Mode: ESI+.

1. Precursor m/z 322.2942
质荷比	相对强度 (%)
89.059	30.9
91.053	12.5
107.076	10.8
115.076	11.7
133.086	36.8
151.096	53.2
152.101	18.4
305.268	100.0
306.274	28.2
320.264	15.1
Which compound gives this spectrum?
[M+NH4]+ of C17H36O4; a weak lead is 2-[2-(2-undecoxyethoxy)ethoxy]ethanol, CCCCCCCCCCCOCCOCCOCCO or something close to it. This scan alone may not settle the call. (p = 0.59). RT 6.5 min.
Assigned peaks: 115.076 C6H11O2+ | 151.096 C6H15O4+ | 305.268 C17H37O4+ (NH3 lost)
Chance of each structure for C17H36O4 [M+NH4]+: 2-[2-(2-undecoxyethoxy)ethoxy]ethanol, CCCCCCCCCCCOCCOCCOCCO 59% | something else 41%

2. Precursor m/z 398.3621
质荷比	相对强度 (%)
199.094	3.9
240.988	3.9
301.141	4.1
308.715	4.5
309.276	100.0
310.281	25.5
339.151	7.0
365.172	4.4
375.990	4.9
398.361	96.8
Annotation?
Best ion formula, uncertain: C24H48NO3+. This scan alone may not settle the call. (p = 0.82). RT 6.5 min.
Assigned peaks: 309.276 C20H37O2+ (C4H11NO lost) | 398.361 C24H48NO3+ precursor

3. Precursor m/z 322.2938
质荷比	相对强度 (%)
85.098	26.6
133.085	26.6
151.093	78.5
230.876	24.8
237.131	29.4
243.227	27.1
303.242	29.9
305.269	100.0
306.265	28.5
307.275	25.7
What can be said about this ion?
Best ion formula, uncertain: C17H40NO4+. This scan alone may not settle the call. Some main peaks are unassigned, so the spectrum may be mixed. RT 6.6 min.

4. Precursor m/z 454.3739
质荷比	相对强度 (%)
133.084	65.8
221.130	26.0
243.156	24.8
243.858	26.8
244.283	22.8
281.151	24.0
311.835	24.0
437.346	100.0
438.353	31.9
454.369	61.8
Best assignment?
The ion is C23H52NO7+. This scan alone may not settle the call. Some main peaks are unassigned, so the spectrum may be mixed. RT 6.6 min.

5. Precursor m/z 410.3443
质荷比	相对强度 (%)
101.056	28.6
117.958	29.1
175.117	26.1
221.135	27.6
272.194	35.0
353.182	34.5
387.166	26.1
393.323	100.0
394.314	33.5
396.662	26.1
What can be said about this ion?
The ion is C21H48NO6+. This scan alone may not settle the call. Some main peaks are unassigned, so the spectrum may be mixed. RT 6.6 min.

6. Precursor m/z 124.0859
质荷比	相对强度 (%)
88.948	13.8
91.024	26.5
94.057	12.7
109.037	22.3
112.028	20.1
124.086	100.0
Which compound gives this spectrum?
Best ion formula, uncertain: C6H10N3+. This scan alone may not settle the call. RT 6.6 min.

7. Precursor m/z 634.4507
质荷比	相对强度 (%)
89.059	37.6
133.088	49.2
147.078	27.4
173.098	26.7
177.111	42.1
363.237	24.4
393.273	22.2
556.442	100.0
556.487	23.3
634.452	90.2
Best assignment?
Best ion formula, uncertain: C33H64NO10+. RT 6.7 min.

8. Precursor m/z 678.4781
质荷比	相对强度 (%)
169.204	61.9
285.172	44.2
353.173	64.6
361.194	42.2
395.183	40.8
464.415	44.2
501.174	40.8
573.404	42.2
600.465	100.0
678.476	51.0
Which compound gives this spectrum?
Best ion formula, uncertain: C35H68NO11+. This scan alone may not settle the call. RT 6.7 min.

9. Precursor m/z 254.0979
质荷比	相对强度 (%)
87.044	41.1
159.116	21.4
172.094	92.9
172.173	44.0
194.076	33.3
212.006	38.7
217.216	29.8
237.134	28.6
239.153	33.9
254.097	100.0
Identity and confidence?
Precursor loses C2H4O2 to 194.076. Small ions: 87.044 C4H7O2+. RT 6.7 min.

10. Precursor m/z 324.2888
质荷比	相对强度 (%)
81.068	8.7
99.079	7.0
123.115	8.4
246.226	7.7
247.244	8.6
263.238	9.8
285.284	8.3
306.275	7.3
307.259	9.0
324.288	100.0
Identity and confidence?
Best ion formula, uncertain: C20H38NO2+. RT 6.7 min.

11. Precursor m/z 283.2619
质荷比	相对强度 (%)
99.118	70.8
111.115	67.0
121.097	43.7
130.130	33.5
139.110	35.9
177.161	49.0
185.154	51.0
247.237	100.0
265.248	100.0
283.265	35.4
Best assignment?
Best ion formula, uncertain: C18H35O2+. Some main peaks are unassigned, so the spectrum may be mixed. RT 6.7 min.

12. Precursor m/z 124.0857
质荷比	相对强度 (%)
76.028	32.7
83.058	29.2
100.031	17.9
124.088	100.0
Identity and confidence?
Best ion formula, uncertain: C6H10N3+. This scan alone may not settle the call. RT 6.7 min.

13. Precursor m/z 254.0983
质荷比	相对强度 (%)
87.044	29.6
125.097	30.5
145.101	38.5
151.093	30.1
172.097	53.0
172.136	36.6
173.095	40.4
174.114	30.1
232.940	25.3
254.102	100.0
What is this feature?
Small ions: 87.044 C4H7O2+. RT 6.7 min.

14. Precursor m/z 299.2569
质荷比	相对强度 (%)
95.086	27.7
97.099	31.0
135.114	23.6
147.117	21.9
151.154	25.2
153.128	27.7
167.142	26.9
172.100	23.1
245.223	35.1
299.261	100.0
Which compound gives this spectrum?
Best ion formula, uncertain: C18H35O3+. Some main peaks are unassigned, so the spectrum may be mixed. RT 6.8 min.

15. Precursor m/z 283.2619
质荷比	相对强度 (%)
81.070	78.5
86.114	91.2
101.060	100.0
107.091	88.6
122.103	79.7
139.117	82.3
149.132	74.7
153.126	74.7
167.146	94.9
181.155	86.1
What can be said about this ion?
Small ions: 81.070 C6H9+. RT 6.8 min.

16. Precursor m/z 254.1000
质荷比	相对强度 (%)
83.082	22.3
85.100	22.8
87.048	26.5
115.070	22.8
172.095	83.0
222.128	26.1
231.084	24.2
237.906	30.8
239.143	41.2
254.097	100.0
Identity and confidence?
Tentatively 2-[acetyl(2-acetyloxyethyl)amino]ethyl acetate, CC(=O)OCCN(CCOC(C)=O)C(C)=O (C10H17NO5, [M+Na]+). RT 6.8 min.

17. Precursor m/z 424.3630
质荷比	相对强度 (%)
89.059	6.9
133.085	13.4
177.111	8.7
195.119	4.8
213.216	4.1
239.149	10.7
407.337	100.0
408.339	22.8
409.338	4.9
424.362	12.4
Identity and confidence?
[M+NH4]+ of C22H46O6; a weak lead is Laureth-5, CCCCCCCCCCCCOCCOCCOCCOCCOCCO or something close to it. Class: Organooxygen compounds. (p = 0.63). RT 6.9 min.
Assigned peaks: 239.149 C10H23O6+ | 407.337 C22H47O6+ (NH3 lost) | 424.362 C22H50NO6+ precursor
Chance of each structure for C22H46O6 [M+NH4]+: Laureth-5, CCCCCCCCCCCCOCCOCCOCCOCCOCCO 63% | CC(C)CCCCCCCCCOCCOCCOCCOCCOCCO 4% | CCCCCC(C)CCCCCOCCOCCOCCOCCOCCO 3% | CCCCCCC(C)CCCCOCCOCCOCCOCCOCCO 3% | something else 27%

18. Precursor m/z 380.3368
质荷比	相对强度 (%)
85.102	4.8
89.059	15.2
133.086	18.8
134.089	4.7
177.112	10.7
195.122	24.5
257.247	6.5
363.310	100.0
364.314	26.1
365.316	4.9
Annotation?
Likely 3,6,9,12-Tetraoxatetracosan-1-ol, CCCCCCCCCCCCOCCOCCOCCOCCO or a close isomer (C20H42O5, [M+NH4]+). Class: Organooxygen compounds. (p = 0.82). RT 6.9 min.
Assigned peaks: 85.102 C6H13+ | 195.122 C8H19O5+ | 363.310 C20H43O5+ (NH3 lost)
Chance of each structure for C20H42O5 [M+NH4]+: 3,6,9,12-Tetraoxatetracosan-1-ol, CCCCCCCCCCCCOCCOCCOCCOCCO 82% | something else 18%

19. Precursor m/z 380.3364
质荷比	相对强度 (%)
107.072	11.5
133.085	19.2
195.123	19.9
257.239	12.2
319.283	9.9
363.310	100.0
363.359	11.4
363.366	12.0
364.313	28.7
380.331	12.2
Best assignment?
Likely 3,6,9,12-Tetraoxatetracosan-1-ol, CCCCCCCCCCCCOCCOCCOCCOCCO or a close isomer (C20H42O5, [M+NH4]+). (p = 0.83). RT 6.9 min.
Assigned peaks: 195.123 C8H19O5+ | 319.283 C18H39O4+ (C2H7NO lost) | 363.310 C20H43O5+ (NH3 lost)
Chance of each structure for C20H42O5 [M+NH4]+: 3,6,9,12-Tetraoxatetracosan-1-ol, CCCCCCCCCCCCOCCOCCOCCOCCO 83% | something else 17%

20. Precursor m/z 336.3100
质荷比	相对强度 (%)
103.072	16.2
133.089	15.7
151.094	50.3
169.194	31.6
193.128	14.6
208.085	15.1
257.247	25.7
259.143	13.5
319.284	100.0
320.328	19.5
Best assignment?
Best ion formula, uncertain: C18H42NO4+. This scan alone may not settle the call. RT 6.9 min.

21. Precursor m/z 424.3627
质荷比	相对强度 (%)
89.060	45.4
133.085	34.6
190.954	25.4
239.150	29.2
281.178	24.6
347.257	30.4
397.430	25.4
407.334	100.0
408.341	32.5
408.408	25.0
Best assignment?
Likely Laureth-5, CCCCCCCCCCCCOCCOCCOCCOCCOCCO or a close isomer (C22H46O6, [M+NH4]+). Some main peaks are unassigned, so the spectrum may be mixed. RT 6.9 min.

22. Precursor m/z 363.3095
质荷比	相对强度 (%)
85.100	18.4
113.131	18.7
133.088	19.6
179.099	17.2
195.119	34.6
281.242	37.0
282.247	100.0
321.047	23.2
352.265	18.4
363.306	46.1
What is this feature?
Best ion formula, uncertain: C20H43O5+. This scan alone may not settle the call. Some main peaks are unassigned, so the spectrum may be mixed. RT 6.9 min.

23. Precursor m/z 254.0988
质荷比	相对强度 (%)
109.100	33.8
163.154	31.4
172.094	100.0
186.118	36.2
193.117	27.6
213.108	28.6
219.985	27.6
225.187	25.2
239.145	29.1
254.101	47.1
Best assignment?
No confident match or formula. RT 7.0 min.

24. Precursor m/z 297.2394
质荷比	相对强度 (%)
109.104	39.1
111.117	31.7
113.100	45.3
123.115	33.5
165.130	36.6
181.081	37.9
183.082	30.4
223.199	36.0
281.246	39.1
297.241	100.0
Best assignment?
The ion is C16H34NaO3+. This ion alone may not settle the call. Some main peaks are unassigned, so the spectrum may be mixed. RT 7.0 min.

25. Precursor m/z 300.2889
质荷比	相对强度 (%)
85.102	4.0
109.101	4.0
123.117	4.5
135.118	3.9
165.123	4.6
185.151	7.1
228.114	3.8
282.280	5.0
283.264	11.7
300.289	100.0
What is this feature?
[M+H]+ of C18H37NO2; a weak lead is Palmitoylethanolamide, CCCCCCCCCCCCCCCC(=O)NCCO or something close to it. RT 7.0 min.

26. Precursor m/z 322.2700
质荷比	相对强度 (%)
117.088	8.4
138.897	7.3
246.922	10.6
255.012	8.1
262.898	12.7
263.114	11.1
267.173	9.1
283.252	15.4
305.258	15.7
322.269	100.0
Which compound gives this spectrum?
The ion is C18H37NNaO2+. This ion alone may not settle the call. RT 7.0 min.

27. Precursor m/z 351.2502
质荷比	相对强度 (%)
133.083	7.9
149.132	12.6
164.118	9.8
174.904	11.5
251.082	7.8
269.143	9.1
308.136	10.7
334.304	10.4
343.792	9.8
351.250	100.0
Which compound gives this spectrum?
The ion is C19H36NaO4+. This ion alone may not settle the call. RT 7.0 min.

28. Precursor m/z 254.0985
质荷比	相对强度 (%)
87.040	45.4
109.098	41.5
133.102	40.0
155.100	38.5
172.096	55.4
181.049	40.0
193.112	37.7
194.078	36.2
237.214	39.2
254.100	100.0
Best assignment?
Best ion formula, uncertain: C10H17NNaO5+. This scan alone may not settle the call. (p = 0.68). RT 7.0 min.
Assigned peaks: 133.102 C10H13+ | 181.049 C9H9O4+ (CH8NNaO lost) | 194.078 C8H13NNaO3+ (C2H4O2 lost) | 254.100 C10H17NNaO5+ precursor
Chance of each structure for C10H17NO5 [M+Na]+: 2-[acetyl(2-acetyloxyethyl)amino]ethyl acetate, CC(=O)OCCN(CCOC(C)=O)C(C)=O 29% | something else 71%

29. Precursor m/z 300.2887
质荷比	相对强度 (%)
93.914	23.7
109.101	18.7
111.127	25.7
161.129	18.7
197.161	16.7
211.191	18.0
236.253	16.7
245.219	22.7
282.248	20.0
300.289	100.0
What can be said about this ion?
Best ion formula, uncertain: C18H38NO2+. Some main peaks are unassigned, so the spectrum may be mixed. RT 7.0 min.

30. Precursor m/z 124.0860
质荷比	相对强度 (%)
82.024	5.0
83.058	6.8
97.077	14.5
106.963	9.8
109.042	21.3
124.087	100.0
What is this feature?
Best ion formula, uncertain: C6H10N3+. This scan alone may not settle the call. RT 7.1 min.

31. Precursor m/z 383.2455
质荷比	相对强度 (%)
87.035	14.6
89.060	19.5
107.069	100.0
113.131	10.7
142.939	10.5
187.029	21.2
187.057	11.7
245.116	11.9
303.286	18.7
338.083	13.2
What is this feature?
Precursor loses SO3 to 303.286. Small ions: 113.131 C8H17+, 89.060 C4H9O2+. RT 7.1 min.

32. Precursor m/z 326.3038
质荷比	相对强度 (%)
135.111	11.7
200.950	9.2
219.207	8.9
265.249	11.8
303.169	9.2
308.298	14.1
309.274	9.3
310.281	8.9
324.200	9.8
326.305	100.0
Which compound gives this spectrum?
Best ion formula, uncertain: C20H40NO2+. RT 7.1 min.

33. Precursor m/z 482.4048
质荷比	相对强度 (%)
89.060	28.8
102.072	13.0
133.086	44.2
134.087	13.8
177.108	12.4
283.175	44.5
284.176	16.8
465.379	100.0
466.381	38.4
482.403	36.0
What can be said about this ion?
Ion C25H56NO7+, likely [M+NH4]+ of C25H52O7; structure open. Class: Organooxygen compounds. This scan alone may not settle the call. (p = 0.84). RT 7.3 min.
Assigned peaks: 283.175 C12H27O7+ | 465.379 C25H53O7+ (NH3 lost) | 482.403 C25H56NO7+ precursor
Chance of each structure for C25H52O7 [M+NH4]+: CCCCCCCCCCCCCOCCOCCOCCOCCOCCOCCO 27% | CC(C)CCCCCCCCCCOCCOCCOCCOCCOCCOCCO 12% | something else 61%

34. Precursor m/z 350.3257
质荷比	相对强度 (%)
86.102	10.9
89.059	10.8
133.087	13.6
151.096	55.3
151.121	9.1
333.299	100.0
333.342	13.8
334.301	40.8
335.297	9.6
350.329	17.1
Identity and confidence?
Best ion formula, uncertain: C19H44NO4+. (p = 0.58). RT 7.3 min.
Assigned peaks: 151.096 C6H15O4+ | 333.299 C19H41O4+ (NH3 lost) | 350.329 C19H44NO4+ precursor
Chance of each structure for C19H40O4 [M+NH4]+: 2-[2-(2-tridecoxyethoxy)ethoxy]ethanol, CCCCCCCCCCCCCOCCOCCOCCO 44% | something else 56%

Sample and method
Source: Homo sapiens
Mass spectrometer: maXis
Run details: clinical group: healthy; method: C18 positive ESI, maXis Q-TOF; treatment: personal products before study; time: week 0; material: skin swab, Face
Dataset: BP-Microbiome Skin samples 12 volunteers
